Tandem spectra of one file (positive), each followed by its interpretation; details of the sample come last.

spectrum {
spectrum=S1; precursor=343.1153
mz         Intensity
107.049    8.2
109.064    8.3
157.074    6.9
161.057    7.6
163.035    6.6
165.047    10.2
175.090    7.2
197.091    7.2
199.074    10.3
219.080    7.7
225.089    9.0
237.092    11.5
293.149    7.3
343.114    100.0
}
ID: Tentative composition C17H20NaO6+. Elutes at 3.7 min.

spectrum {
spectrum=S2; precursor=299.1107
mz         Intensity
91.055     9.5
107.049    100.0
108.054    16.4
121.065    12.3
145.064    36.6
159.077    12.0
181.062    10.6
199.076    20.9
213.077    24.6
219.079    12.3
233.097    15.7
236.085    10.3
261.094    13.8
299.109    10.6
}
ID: Fragments with one fitting formula: 121.065 C8H9O+, 107.049 C7H7O+. Elutes at 3.5 min.

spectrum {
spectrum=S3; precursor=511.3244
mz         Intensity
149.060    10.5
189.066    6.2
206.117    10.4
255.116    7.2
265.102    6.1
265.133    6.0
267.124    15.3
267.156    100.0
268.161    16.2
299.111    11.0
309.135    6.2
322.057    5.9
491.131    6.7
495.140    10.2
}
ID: Tentative composition C26H48NaO8+. A better scan would help confirm this. (p = 0.89). Elutes at 3.4 min.
Assigned peaks: 149.060: C9H9O2+; 267.156: C13H24NaO4+; 299.111: C12H20NaO7+

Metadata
Sample origin: Ceratotherium simum simum
Mass spectrometer: maXis
Preparation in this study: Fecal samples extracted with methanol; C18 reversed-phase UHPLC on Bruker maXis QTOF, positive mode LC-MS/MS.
Method: C18 UHPLC, Bruker maXis QTOF, positive mode
Extract: methanol
Material: feces
Dataset: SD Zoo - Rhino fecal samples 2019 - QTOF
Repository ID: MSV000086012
